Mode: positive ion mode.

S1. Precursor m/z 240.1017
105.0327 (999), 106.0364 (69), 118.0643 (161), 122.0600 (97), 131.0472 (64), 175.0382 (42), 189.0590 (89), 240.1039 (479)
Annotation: Ion formula probably C15H14NO2+. This scan alone may not settle the call. Confidence 0.69. It comes off at 262 s.
Peaks: m/z 105.0327 C7H5O+ | m/z 118.0643 C8H8N+ | m/z 122.0600 C7H8NO+ | m/z 240.1039 C15H14NO2+ (precursor)

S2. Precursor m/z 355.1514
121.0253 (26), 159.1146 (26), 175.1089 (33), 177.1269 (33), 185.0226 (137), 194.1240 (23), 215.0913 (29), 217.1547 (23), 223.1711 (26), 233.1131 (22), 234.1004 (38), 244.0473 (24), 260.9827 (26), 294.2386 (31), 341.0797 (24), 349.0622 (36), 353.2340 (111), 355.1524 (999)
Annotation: Ion formula probably C19H24NaO5+. It comes off at 263 s.

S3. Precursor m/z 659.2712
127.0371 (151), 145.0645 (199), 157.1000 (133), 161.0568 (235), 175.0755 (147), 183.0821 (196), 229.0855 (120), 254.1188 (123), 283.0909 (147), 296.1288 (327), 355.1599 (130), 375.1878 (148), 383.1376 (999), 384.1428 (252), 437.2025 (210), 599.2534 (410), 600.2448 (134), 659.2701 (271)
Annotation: Ion formula probably C32H44NaO13+. This scan alone may not settle the call. It comes off at 264 s.

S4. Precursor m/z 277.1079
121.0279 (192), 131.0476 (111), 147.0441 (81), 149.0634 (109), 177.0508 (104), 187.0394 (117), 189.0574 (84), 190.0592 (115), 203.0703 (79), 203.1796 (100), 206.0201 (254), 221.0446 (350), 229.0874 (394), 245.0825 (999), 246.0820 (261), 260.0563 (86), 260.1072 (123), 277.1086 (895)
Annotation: Losses from the precursor: CH4O to 245.0825, C4H8 to 221.0446. No formula scored well. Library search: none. It comes off at 267 s.

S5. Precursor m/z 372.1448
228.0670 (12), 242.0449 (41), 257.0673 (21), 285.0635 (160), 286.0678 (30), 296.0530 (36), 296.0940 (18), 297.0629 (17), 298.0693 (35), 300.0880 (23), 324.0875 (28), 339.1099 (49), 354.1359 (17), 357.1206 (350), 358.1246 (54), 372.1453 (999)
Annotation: Ion formula probably C20H22NO6+. Confidence 0.51. It comes off at 268 s.
Peaks: m/z 242.0449 C13H8NO4+ | m/z 285.0635 C15H11NO5+• | m/z 324.0875 C18H14NO5+ | m/z 339.1099 C19H17NO5+• | m/z 357.1206 C19H19NO6+• | m/z 372.1453 C20H22NO6+ (precursor)

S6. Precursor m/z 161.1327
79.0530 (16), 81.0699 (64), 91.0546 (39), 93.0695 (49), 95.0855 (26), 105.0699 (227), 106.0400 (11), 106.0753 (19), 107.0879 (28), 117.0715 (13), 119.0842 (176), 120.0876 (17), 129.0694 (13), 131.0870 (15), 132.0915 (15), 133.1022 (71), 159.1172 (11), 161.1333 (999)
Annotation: The ion is C12H17+. This scan alone may not settle the call. Confidence 0.98. It comes off at 268 s.
Peaks: m/z 81.0699 C6H9+ | m/z 91.0546 C7H7+ | m/z 93.0695 C7H9+ | m/z 95.0855 C7H11+ | m/z 105.0699 C8H9+ | m/z 161.1333 C12H17+ (precursor)
Candidates for C12H18O [M+H-H2O]+, with the chance of each: 12% 1-ethenyl-2-methyl-5-prop-1-en-2-ylcyclohex-2-en-1-ol, C=CC1(O)CC(C(=C)C)CC=C1C | 6% CC1(C)C2CC=C(C3(O)CC3)C1C2 | 3% 3-(6,6-dimethyl-2-bicyclo[3.1.1]hept-2-enyl)prop-2-en-1-ol, CC1(C)C2CC=C(C=CCO)C1C2 | 3% 4,7-dimethyl-2,3,4,4a,5,6-hexahydronaphthalen-2-ol, CC1=CC2=CC(O)CC(C)C2CC1 | 76% something else

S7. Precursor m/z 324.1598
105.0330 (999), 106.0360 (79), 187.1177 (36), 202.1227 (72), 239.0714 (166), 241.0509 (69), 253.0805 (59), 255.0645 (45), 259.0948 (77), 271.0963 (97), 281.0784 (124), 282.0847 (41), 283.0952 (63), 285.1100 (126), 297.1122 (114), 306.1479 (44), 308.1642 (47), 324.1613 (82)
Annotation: Ion formula probably C20H22NO3+. This scan alone may not settle the call. Confidence 0.85. It comes off at 270 s.
Peaks: m/z 105.0330 C7H5O+ | m/z 202.1227 C13H16NO+ | m/z 306.1479 C20H20NO2+ | m/z 324.1613 C20H22NO3+ (precursor)

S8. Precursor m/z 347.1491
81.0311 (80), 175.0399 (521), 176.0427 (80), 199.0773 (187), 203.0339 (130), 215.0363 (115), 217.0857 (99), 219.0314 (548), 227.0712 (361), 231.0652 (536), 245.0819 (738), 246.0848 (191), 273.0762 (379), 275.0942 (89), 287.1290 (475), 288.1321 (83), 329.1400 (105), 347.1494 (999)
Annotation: The ion is C19H23O6+. This scan alone may not settle the call. It comes off at 270 s.

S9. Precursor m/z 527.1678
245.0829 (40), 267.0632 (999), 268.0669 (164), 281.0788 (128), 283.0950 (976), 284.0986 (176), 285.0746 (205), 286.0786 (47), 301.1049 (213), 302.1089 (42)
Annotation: Ion C29H28NaO8+, likely [M+Na]+ of C29H28O8; structure open. Confidence 0.76. It comes off at 272 s.
Peaks: m/z 267.0632 C14H12NaO4+ | m/z 281.0788 C15H14NaO4+ | m/z 285.0746 C16H13O5+ | m/z 301.1049 C15H18NaO5+

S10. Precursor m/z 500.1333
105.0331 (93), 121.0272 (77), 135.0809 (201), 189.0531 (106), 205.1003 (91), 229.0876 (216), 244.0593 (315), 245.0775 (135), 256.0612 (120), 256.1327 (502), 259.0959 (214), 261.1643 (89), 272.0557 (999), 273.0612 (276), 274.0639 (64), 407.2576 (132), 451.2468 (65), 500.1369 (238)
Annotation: Ion formula probably C28H22NO8+. Confidence 0.60. It comes off at 275 s.
Peaks: m/z 105.0331 C7H5O+ | m/z 135.0809 C9H11O+ | m/z 205.1003 C16H13+ | m/z 229.0876 C17H11N+• | m/z 244.0593 C13H10NO4+ | m/z 256.0612 C14H10NO4+ | m/z 259.0959 C15H15O4+ | m/z 272.0557 C14H10NO5+ | m/z 500.1369 C28H22NO8+ (precursor)

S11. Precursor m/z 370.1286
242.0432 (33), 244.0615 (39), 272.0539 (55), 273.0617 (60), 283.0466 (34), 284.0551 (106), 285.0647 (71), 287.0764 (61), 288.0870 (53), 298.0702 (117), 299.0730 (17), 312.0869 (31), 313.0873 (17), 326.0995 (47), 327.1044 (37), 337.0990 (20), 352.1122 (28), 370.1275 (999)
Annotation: Ion formula probably C20H20NO6+. This scan alone may not settle the call. Confidence 0.81. It comes off at 276 s.
Peaks: m/z 272.0539 C14H10NO5+ | m/z 273.0617 C14H11NO5+• | m/z 283.0466 C15H9NO5+• | m/z 284.0551 C15H10NO5+ | m/z 288.0870 C15H14NO5+ | m/z 298.0702 C16H12NO5+ | m/z 312.0869 C17H14NO5+ | m/z 370.1275 C20H20NO6+ (precursor)

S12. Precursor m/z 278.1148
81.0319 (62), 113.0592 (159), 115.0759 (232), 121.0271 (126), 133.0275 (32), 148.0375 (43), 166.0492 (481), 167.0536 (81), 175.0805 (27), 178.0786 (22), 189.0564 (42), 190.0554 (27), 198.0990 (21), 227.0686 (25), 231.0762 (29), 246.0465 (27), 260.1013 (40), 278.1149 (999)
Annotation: The ion is C16H17NNaO2+. This ion alone may not settle the call. It comes off at 277 s.

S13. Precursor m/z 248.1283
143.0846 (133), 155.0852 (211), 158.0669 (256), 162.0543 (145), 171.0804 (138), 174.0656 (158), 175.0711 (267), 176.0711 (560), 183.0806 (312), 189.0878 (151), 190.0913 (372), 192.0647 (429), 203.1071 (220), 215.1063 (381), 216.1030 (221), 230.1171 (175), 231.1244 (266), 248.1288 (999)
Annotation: Ion C14H18NO3+, likely [M+H]+ of C14H17NO3; structure open. Confidence 0.82. It comes off at 278 s.
Peaks: m/z 143.0846 C11H11+ | m/z 155.0852 C12H11+ | m/z 162.0543 C9H8NO2+ | m/z 171.0804 C12H11O+ | m/z 176.0711 C10H10NO2+ | m/z 183.0806 C13H11O+ | m/z 192.0647 C10H10NO3+ | m/z 203.1071 C13H15O2+ | m/z 230.1171 C14H16NO2+ | m/z 231.1244 C14H17NO2+• | m/z 248.1288 C14H18NO3+ (precursor)

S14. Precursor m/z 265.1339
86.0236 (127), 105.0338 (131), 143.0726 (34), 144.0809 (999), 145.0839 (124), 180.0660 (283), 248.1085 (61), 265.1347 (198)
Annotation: [M+H]+ of C17H16N2O; best candidate, uncertain: N-[2-(1H-indol-3-yl)ethyl]benzamide, O=C(NCCc1c[nH]c2ccccc12)c1ccccc1. Likely class: Indoles and derivatives. Confidence 0.68. It comes off at 279 s.
Peaks: m/z 105.0338 C7H5O+ | m/z 144.0809 C10H10N+ | m/z 265.1347 C17H17N2O+ (precursor)
Candidates for C17H16N2O [M+H]+, with the chance of each: 68% N-[2-(1H-indol-3-yl)ethyl]benzamide, O=C(NCCc1c[nH]c2ccccc12)c1ccccc1 | 5% 2-[2-(1H-indol-3-yl)ethyliminomethyl]phenol, Oc1ccccc1C=NCCc1c[nH]c2ccccc12 | 27% something else

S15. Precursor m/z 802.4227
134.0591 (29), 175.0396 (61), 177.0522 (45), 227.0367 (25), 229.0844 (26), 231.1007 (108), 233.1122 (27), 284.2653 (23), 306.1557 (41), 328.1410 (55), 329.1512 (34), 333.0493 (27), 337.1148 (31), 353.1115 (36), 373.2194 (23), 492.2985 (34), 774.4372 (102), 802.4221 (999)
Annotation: Ion C39H57N9NaO8+, likely [M+Na]+ of C39H57N9O8; structure open. Likely class: Carboxylic acids and derivatives. This ion alone may not settle the call. Confidence 0.86. It comes off at 285 s.
Peaks: m/z 134.0591 C8H8NO+ | m/z 175.0396 C10H7O3+ | m/z 231.1007 C14H15O3+ | m/z 802.4221 C39H57N9NaO8+ (precursor)

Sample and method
Sample origin: Citrus sinensis
Instrument: maXis 4G
Preparation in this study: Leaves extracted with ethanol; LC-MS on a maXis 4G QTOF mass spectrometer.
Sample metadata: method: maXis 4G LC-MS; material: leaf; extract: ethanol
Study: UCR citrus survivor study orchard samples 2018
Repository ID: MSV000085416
